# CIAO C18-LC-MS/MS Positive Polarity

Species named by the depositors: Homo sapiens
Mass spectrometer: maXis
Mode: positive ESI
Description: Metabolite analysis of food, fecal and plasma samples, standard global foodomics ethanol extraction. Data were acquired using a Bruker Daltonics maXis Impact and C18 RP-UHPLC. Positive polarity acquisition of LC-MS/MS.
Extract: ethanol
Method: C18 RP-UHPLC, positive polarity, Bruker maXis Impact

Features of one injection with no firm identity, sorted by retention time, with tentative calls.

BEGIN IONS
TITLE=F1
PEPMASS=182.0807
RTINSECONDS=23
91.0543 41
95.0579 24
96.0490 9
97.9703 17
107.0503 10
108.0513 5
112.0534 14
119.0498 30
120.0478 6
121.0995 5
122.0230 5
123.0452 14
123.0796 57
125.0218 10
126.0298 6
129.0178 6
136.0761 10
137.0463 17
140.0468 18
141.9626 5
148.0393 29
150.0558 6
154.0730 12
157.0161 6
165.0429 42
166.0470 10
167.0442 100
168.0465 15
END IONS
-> Composition C9H12NO3+; not identified further. This scan alone may not settle the call.

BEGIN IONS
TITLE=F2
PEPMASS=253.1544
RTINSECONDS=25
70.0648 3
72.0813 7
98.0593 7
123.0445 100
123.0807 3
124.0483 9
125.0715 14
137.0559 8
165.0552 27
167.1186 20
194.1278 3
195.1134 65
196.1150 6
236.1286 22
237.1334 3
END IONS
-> Neutral losses: NH3 to 236.1286. Tentatively N-(4-aminobutyl)-3-(3,4-dihydroxyphenyl)propanimidic acid, NCCCCNC(=O)CCc1ccc(O)c(O)c1 (C13H20N2O3, [M+H]+). Likely class: Phenols. (p = 0.69).
Candidates for C13H20N2O3 [M+H]+, with the chance of each: N-(4-aminobutyl)-3-(3,4-dihydroxyphenyl)propanimidic acid, NCCCCNC(=O)CCc1ccc(O)c(O)c1 69% | other 31%

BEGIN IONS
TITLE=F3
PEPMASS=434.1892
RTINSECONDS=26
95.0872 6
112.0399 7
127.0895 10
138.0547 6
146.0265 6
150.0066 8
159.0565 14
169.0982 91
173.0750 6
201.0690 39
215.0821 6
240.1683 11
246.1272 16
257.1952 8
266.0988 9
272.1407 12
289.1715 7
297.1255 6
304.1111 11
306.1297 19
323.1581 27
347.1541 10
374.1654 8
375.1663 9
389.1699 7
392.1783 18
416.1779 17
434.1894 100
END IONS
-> Ion C17H32N5O4S2+, likely [M+H]+ of C17H31N5O4S2; structure open. This scan alone may not settle the call. (p = 0.79)

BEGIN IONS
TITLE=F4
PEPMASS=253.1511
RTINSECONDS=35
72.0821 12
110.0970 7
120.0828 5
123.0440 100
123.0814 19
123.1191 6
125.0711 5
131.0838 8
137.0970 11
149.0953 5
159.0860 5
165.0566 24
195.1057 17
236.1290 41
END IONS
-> Low-mass fragments fit 110.0970 C7H12N+. Formula: undetermined. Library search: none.

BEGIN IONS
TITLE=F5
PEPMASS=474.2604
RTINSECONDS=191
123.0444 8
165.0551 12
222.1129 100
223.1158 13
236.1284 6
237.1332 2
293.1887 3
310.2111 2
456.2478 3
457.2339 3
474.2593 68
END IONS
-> Peaks explained: 236.1284 C13H18NO3+, 222.1129 C12H16NO3+, 165.0551 C9H9O3+. [M+H]+ of C25H35N3O6, probably Di-dihydrocaffeoyl spermidine, O=C(CCc1ccc(O)c(O)c1)NCCCCNCCCNC(=O)CCc1ccc(O)c(O)c1. Likely class: Phenols. (p = 0.80).
Candidates for C25H35N3O6 [M+H]+, with the chance of each: Di-dihydrocaffeoyl spermidine, O=C(CCc1ccc(O)c(O)c1)NCCCCNCCCNC(=O)CCc1ccc(O)c(O)c1 80% | NCCCCN(CCCNC(=O)CCc1ccc(O)c(O)c1)C(=O)CCc1ccc(O)c(O)c1 6% | NCCCNCCCCN(C(=O)CCc1ccc(O)c(O)c1)C(=O)CCc1ccc(O)c(O)c1 3% | NCCCN(CCCCNC(=O)CCc1ccc(O)c(O)c1)C(=O)CCc1ccc(O)c(O)c1 3% | other 8%

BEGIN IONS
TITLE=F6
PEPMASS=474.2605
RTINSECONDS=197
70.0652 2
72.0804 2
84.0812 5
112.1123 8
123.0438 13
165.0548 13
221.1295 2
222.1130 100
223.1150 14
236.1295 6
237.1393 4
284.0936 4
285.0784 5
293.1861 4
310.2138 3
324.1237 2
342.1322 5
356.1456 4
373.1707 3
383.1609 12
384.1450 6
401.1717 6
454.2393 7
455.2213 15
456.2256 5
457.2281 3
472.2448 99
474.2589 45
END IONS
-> Main product ions: 222.1130 C12H16NO3+, 165.0548 C9H9O3+. Tentatively Di-dihydrocaffeoyl spermidine, O=C(CCc1ccc(O)c(O)c1)NCCCCNCCCNC(=O)CCc1ccc(O)c(O)c1 or a related isomer (C25H35N3O6, [M+H]+).

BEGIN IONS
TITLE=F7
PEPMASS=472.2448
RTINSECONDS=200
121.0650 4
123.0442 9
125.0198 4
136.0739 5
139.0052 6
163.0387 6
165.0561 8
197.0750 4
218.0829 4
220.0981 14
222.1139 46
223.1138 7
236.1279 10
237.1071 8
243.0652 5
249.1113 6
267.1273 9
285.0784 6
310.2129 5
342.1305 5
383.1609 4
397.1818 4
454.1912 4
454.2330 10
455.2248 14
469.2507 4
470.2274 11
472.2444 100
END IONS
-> Tentatively O=C(C=Cc1ccc(O)c(O)c1)NCCCNCCCCNC(=O)CCc1ccc(O)c(O)c1 (C25H33N3O6, [M+H]+). (p = 0.57).
Candidates for C25H33N3O6 [M+H]+, with the chance of each: O=C(C=Cc1ccc(O)c(O)c1)NCCCNCCCCNC(=O)CCc1ccc(O)c(O)c1 57% | NCCCNCCCCN(C(=O)C=Cc1ccc(O)c(O)c1)C(=O)CCc1ccc(O)c(O)c1 5% | other 38%

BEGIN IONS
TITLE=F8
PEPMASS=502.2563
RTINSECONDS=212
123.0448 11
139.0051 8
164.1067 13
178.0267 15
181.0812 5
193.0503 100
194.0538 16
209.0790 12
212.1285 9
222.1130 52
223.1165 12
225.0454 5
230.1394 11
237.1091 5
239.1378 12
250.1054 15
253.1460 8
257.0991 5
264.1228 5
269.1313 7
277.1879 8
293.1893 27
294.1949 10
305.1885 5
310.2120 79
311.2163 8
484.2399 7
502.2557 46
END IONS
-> Ion C26H36N3O7+, likely [M+H]+ of C26H35N3O7; structure open. Likely class: Phenols. This scan alone may not settle the call. (p = 0.89).
Candidates for C26H35N3O7 [M+H]+, with the chance of each: COc1c(O)ccc(C=CC(=O)NCCCNCCCCNC(=O)CCc2ccc(O)c(O)c2)c1O (in silico) 9% | COc1cc(C=CC(=O)NCCCNCCCCNC(=O)CCc2ccc(O)c(O)c2)cc(O)c1O (in silico) 3% | other 88%

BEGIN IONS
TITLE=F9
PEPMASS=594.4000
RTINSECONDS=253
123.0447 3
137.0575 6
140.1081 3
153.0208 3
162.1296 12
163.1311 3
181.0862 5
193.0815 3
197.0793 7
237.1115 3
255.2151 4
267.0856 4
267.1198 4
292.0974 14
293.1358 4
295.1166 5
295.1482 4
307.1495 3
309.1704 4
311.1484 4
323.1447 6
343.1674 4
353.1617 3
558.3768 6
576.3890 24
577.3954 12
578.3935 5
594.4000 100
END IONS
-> Composition C33H56NO8+; not identified further. This scan alone may not settle the call.

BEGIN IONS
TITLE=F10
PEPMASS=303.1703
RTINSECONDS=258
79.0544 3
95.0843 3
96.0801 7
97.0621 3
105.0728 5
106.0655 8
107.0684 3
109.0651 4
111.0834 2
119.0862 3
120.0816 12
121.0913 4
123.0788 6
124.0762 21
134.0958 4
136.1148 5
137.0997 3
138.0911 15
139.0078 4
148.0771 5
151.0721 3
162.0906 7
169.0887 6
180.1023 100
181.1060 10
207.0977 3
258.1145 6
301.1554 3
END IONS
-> Fragments: 180.1023 C10H14NO2+, 138.0911 C8H12NO+, 124.0762 C7H10NO+, 120.0816 C8H10N+. Best ion formula, uncertain: C17H23N2O3+. (p = 0.53)

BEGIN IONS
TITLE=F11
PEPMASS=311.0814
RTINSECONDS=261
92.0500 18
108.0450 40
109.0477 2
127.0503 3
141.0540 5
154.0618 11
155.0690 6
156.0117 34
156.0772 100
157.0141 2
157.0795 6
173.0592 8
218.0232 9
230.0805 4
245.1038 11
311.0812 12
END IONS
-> Assigned ions: 156.0772 C6H10N3O2+, 156.0117 C6H6NO2S+, 108.0450 C6H6NO+. [M+H]+ of C12H14N4O4S, probably Sulfadimethoxine, COc1cc(NS(=O)(=O)c2ccc(N)cc2)nc(OC)n1. Likely class: Benzene and substituted derivatives. (p = 0.79).
Candidates for C12H14N4O4S [M+H]+, with the chance of each: Sulfadimethoxine, COc1cc(NS(=O)(=O)c2ccc(N)cc2)nc(OC)n1 79% | sulphamoprine, COc1cc(OC)nc(NS(=O)(=O)c2ccc(N)cc2)n1 9% | Sulfadoxine, COc1ncnc(NS(=O)(=O)c2ccc(N)cc2)c1OC 5% | other 7%

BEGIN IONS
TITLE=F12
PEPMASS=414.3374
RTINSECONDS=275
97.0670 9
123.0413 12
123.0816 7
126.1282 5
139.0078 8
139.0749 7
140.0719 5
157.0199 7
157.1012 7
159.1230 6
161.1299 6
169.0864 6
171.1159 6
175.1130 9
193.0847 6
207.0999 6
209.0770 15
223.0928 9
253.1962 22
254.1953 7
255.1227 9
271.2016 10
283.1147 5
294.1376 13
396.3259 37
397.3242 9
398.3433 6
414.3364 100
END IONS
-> Main product ions: 396.3259 C27H42NO+, 253.1962 C19H25+, 175.1130 C12H15O+. Composition C27H44NO2+; not identified further.

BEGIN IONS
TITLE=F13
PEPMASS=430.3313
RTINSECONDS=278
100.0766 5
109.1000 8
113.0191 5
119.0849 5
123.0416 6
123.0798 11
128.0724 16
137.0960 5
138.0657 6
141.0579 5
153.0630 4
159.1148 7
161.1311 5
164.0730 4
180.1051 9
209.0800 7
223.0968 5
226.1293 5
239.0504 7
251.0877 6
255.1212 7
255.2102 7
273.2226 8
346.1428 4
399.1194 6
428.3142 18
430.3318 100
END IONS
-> Assigned ions: 273.2226 C19H29O+, 100.0766 C5H10NO+. Best ion formula, uncertain: C27H44NO3+.

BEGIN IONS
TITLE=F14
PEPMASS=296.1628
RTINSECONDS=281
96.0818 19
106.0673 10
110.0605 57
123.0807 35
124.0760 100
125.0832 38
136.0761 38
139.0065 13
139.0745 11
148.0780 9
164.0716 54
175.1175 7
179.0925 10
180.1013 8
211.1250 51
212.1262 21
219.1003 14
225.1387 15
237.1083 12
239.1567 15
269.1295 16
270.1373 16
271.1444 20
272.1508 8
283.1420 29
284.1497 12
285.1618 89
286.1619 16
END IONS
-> Low-mass fragments fit 136.0761 C8H10NO+, 124.0760 C7H10NO+, 110.0605 C6H8NO+, 96.0818 C6H10N+. Often a marker: 136.0761 (tyrosine immonium); isomers are possible. Formula: undetermined. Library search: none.

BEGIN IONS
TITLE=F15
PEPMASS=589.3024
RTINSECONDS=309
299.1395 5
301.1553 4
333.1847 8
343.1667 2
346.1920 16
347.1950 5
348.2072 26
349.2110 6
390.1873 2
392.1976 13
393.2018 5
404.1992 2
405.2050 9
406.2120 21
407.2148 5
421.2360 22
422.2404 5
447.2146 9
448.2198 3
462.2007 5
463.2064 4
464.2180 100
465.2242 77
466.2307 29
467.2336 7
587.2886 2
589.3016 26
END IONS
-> Assigned ions: 464.2180 C26H30N3O5+, 421.2360 C22H33N2O6+, 405.2050 C21H29N2O6+, 392.1976 C23H26N3O3+, 348.2072 C22H26N3O+, 346.1920 C22H24N3O+. Ion C33H41N4O6+, likely [M+H]+ of C33H40N4O6; structure open. Likely class: Tetrapyrroles and derivatives. (p = 0.87).
Candidates for C33H40N4O6 [M+H]+, with the chance of each: CC=C1C(=CC2=NC(=Cc3[nH]c(CC4NC(=O)C(CC)=C4C)c(C)c3CCC(=O)O)C(CCC(=O)O)=C2C)NC(=O)C1C (in silico) 13% | other 87%
